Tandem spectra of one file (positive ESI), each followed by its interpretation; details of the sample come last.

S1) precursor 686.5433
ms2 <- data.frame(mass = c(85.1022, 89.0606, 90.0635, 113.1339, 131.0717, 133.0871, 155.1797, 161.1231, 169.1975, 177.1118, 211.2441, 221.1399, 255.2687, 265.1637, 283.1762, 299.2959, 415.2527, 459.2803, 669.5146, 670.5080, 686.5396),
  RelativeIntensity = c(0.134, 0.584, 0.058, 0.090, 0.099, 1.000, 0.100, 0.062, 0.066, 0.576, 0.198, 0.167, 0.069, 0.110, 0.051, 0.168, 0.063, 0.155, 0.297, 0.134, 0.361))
Likely formula C35H72O11 ([M+NH4]+, ion C35H76NO11+). Estimated probability 0.80. It comes off at 8.9 min.
Candidates for C35H72O11 [M+NH4]+, with the chance of each: CCCCCCCCCCCCCCCOCCOCCOCCOCCOCCOCCOCCOCCOCCOCCO 0.45; other 0.55
Peaks: 85.1022 C6H13+; 89.0606 C4H9O2+; 133.0871 C6H13O3+; 155.1797 C11H23+; 177.1118 C8H17O4+; 221.1399 C10H21O5+; 255.2687 C17H35O+; 265.1637 C12H25O6+; 283.1762 C12H27O7+; 299.2959 C19H39O2+; 415.2527 C18H39O10+; 459.2803 C20H43O11+; 669.5146 C35H73O11+; 670.5080 C34H72NO11+; 686.5396 C35H76NO11+ (precursor)

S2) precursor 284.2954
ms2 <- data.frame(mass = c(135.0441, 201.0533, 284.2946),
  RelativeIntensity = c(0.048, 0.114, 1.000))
Composition C18H38NO+; not identified further. It comes off at 9.1 min.

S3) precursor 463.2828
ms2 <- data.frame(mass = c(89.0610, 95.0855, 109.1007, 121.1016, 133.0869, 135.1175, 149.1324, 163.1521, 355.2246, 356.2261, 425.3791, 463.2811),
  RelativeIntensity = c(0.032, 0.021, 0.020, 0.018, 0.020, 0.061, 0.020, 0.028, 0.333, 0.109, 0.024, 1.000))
Likely formula C28H40O4 ([M+Na]+, ion C28H40NaO4+). Estimated probability 0.72. It comes off at 9.0 min.
Candidates for C28H40O4 [M+Na]+, with the chance of each: Jiangxienone, CC(C)C(C)C=CC(C)C1CCC2C(=CC(=O)OC3(C)CCC=CC3=O)C(=O)CCC21C 0.48; other 0.52
Peaks: 95.0855 C7H11+; 109.1007 C8H13+; 121.1016 C9H13+; 135.1175 C10H15+; 149.1324 C11H17+; 355.2246 C21H32NaO3+; 463.2811 C28H40NaO4+ (precursor)

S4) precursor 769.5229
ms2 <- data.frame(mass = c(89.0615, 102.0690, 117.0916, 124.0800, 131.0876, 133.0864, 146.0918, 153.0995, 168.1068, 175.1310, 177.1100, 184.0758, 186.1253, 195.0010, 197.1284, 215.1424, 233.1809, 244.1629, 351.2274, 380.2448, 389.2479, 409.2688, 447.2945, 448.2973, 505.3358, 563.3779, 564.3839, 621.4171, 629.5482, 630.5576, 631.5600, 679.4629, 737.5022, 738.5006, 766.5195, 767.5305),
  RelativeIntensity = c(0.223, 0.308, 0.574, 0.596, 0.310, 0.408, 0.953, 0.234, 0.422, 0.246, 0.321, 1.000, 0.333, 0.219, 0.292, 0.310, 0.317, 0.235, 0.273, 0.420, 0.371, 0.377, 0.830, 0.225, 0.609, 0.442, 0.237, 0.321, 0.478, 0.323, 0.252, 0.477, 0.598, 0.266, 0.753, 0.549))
Small ions: 146.0918 C5H12N3O2+, 133.0864 C6H13O3+, 117.0916 C6H13O2+. Commonly read as 133.0864 (polyethylene glycol unit), though other structures fit. It comes off at 10.2 min.

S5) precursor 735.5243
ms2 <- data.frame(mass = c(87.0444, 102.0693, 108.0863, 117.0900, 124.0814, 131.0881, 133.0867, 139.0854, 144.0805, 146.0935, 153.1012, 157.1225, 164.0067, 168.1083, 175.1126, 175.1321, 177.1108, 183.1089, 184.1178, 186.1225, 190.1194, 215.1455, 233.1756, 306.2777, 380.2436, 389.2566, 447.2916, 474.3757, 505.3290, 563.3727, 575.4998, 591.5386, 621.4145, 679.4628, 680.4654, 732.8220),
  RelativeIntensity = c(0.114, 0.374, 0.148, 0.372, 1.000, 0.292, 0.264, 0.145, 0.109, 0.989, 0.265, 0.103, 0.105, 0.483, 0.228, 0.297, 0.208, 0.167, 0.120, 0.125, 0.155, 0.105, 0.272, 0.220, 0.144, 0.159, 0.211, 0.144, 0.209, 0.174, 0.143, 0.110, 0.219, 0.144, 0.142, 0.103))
Losses from the precursor: C4H8 to 679.4628. Small ions: 144.0805 C10H10N+, 133.0867 C6H13O3+, 87.0444 C4H7O2+. Commonly read as 133.0867 (polyethylene glycol unit), though other structures fit. It comes off at 10.0 min.

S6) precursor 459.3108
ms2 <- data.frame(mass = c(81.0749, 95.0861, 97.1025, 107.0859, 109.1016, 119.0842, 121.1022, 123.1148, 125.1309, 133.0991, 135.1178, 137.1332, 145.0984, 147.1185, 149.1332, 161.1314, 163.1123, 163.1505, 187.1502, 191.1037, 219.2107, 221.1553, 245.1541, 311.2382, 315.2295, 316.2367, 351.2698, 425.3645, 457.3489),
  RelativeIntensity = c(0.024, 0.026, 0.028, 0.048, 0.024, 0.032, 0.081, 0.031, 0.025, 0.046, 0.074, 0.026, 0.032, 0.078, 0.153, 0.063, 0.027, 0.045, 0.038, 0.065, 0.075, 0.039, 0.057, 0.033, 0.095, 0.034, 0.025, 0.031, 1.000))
Best ion formula, uncertain: C28H43O5+. This ion alone may not settle the call. Much of the strong signal is not assigned to this ion. It comes off at 8.5 min.

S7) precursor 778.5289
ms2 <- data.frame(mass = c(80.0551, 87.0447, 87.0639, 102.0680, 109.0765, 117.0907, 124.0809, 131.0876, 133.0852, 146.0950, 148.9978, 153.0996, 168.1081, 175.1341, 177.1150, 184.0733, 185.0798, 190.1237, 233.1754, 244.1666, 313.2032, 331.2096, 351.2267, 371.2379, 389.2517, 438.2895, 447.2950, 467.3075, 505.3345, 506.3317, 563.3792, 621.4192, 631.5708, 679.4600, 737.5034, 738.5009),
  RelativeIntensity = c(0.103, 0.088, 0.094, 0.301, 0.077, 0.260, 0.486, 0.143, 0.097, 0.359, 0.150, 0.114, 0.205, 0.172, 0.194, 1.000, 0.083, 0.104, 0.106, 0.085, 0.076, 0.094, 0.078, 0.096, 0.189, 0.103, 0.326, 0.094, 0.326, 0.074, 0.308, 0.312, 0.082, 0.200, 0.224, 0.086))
Small ions: 109.0765 C6H9N2+, 87.0447 C4H7O2+. It comes off at 10.1 min.

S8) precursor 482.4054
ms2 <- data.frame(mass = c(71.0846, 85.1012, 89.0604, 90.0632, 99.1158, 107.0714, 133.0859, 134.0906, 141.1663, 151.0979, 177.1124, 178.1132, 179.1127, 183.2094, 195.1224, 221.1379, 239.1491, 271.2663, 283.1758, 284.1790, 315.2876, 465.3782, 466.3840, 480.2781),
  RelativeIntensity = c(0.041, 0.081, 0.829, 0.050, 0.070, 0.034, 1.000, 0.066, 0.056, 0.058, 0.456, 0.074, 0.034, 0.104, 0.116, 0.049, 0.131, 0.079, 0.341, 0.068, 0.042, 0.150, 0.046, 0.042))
Likely formula C25H52O7 ([M+NH4]+, ion C25H56NO7+). Estimated probability 0.86. It comes off at 8.3 min.
Candidates for C25H52O7 [M+NH4]+, with the chance of each: CCCCCCCCCCCCCOCCOCCOCCOCCOCCOCCO 0.27; CCCCCCCCCCCC(C)OCCOCCOCCOCCOCCOCCO (in silico) 0.08; other 0.65
Peaks: 71.0846 C5H11+; 85.1012 C6H13+; 195.1224 C8H19O5+; 239.1491 C10H23O6+; 283.1758 C12H27O7+; 465.3782 C25H53O7+

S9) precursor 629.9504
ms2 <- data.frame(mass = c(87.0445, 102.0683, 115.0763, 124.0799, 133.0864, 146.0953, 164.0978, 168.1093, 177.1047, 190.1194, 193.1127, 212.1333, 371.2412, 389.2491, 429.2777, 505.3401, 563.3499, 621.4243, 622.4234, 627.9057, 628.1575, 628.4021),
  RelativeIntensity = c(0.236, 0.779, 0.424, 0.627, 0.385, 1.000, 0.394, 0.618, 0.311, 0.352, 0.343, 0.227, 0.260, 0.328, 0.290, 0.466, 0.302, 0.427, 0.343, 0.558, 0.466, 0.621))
Small ions: 133.0864 C6H13O3+, 115.0763 C6H11O2+, 87.0445 C4H7O2+. Commonly read as 133.0864 (polyethylene glycol unit), though other structures fit. It comes off at 9.9 min.

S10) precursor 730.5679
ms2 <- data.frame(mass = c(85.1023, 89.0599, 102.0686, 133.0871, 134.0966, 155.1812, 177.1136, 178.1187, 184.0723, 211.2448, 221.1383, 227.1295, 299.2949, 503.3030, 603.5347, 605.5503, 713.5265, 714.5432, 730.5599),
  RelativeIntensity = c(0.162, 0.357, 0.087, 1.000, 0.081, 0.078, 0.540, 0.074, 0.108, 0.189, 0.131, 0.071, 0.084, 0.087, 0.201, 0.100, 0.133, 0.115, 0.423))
Likely formula C37H76O12 ([M+NH4]+, ion C37H80NO12+). Estimated probability 0.73. It comes off at 8.9 min.
Candidates for C37H76O12 [M+NH4]+, with the chance of each: CCCCCCCCCCCCCCCOCCOCCOCCOCCOCCOCCOCCOCCOCCOCCOCCO 0.13; other 0.87
Peaks: 85.1023 C6H13+; 89.0599 C4H9O2+; 133.0871 C6H13O3+; 184.0723 C9H12O4+•; 221.1383 C10H21O5+; 227.1295 C12H19O4+; 299.2949 C19H39O2+; 730.5599 C37H80NO12+ (precursor)

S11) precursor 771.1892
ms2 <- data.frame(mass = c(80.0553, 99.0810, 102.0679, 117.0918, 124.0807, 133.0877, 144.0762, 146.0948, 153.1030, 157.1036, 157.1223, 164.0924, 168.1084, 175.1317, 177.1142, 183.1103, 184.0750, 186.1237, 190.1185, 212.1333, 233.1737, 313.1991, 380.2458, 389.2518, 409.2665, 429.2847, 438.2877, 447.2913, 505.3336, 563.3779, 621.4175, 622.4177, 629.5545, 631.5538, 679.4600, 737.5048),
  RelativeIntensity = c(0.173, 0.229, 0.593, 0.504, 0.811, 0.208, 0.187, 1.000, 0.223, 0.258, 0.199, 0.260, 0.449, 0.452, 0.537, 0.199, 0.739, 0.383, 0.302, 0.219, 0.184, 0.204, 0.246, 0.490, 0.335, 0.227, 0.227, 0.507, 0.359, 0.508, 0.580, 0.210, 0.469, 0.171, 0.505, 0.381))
Small ions: 153.1030 C8H13N2O+, 144.0762 C5H10N3O2+, 117.0918 C6H13O2+, 99.0810 C6H11O+. It comes off at 10.1 min.

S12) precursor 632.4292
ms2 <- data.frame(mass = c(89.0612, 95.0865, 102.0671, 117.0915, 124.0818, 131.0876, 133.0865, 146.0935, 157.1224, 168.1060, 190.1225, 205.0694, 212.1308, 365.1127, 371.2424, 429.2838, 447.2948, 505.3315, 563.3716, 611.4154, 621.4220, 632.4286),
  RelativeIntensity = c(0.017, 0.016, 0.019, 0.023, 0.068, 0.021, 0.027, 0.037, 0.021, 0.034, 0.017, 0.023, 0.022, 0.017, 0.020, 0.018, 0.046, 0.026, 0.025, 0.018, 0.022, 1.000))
Small ions: 133.0865 C6H13O3+, 117.0915 C6H13O2+, 95.0865 C7H11+. Commonly read as 133.0865 (polyethylene glycol unit), though other structures fit. It comes off at 9.9 min.

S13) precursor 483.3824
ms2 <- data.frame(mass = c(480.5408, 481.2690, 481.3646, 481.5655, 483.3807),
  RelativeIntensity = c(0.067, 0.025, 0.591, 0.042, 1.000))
Best ion formula, uncertain: C30H52NaO3+. It comes off at 9.5 min.

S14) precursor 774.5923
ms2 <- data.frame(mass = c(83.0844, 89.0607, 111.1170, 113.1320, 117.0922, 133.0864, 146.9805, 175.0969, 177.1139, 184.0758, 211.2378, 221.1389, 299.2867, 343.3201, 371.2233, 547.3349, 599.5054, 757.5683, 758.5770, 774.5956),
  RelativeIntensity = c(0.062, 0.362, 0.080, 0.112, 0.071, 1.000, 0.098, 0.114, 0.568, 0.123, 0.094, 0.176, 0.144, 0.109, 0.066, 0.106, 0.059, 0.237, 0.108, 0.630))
Likely CCCCCCCCCCCCCCCOCCOCCOCCOCCOCCOCCOCCOCCOCCOCCOCCOCCO or a close isomer (C39H80O13, [M+NH4]+). Likely class: Organooxygen compounds. Estimated probability 0.73. It comes off at 8.8 min.
Candidates for C39H80O13 [M+NH4]+, with the chance of each: CCCCCCCCCCCCCCCOCCOCCOCCOCCOCCOCCOCCOCCOCCOCCOCCOCCO 0.73; other 0.27
Peaks: 89.0607 C4H9O2+; 111.1170 C8H15+; 113.1320 C8H17+; 117.0922 C6H13O2+; 133.0864 C6H13O3+; 175.0969 C8H15O4+; 184.0758 C12H10NO+; 221.1389 C10H21O5+; 343.3201 C21H43O3+; 371.2233 C23H31O4+; 547.3349 C24H51O13+; 757.5683 C39H81O13+; 774.5956 C39H84NO13+ (precursor)

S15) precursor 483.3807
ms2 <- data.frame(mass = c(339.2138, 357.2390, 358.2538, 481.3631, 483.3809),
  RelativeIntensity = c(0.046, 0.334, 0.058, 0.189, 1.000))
Best ion formula, uncertain: C30H52NaO3+. Estimated probability 0.51. It comes off at 8.6 min.
Candidates for C30H52O3 [M+Na]+, with the chance of each: Protopanaxadiol, CC(C)=CCCC(C)(O)C1CCC2(C)C1C(O)CC1C3(C)CCC(O)C(C)(C)C3CCC12C 0.11; other 0.89
Peaks: 357.2390 C21H34NaO3+; 483.3809 C30H52NaO3+ (precursor)

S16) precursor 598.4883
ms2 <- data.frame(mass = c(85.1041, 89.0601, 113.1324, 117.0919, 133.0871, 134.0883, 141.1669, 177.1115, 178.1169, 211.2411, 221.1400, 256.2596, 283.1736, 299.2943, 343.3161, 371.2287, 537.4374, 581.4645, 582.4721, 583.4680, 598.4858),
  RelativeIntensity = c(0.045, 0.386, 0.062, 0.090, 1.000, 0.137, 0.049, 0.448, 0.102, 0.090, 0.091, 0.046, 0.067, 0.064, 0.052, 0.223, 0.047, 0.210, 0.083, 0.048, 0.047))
Tentatively CCCCCCCCCCCCCCCOCCOCCOCCOCCOCCOCCOCCOCCO or a related isomer (C31H64O9, [M+NH4]+). Estimated probability 0.51. It comes off at 8.9 min.
Candidates for C31H64O9 [M+NH4]+, with the chance of each: CCCCCCCCCCCCCCCOCCOCCOCCOCCOCCOCCOCCOCCO 0.41; other 0.59
Peaks: 113.1324 C8H17+; 117.0919 C6H13O2+; 211.2411 C15H31+; 299.2943 C19H39O2+; 371.2287 C16H35O9+; 537.4374 C29H61O8+; 581.4645 C31H65O9+; 598.4858 C31H68NO9+ (precursor)

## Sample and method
Source given for the study: food metagenome
Instrument: maXis
Study design: Global FoodOmics survey of metabolites in many fruits and vegetables, extracted with ethanol. Each run is a different food item, with no experimental treatment groups, plus blanks and a standard mix.
Preparation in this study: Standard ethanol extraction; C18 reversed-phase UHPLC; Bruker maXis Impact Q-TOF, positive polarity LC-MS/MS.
Sample: material: mushroom; extract: ethanol; method: C18 RP-UHPLC, positive mode, maXis Impact; treatment: cooked
Data set: GFOP - Food - Plate12 fruit vegetable
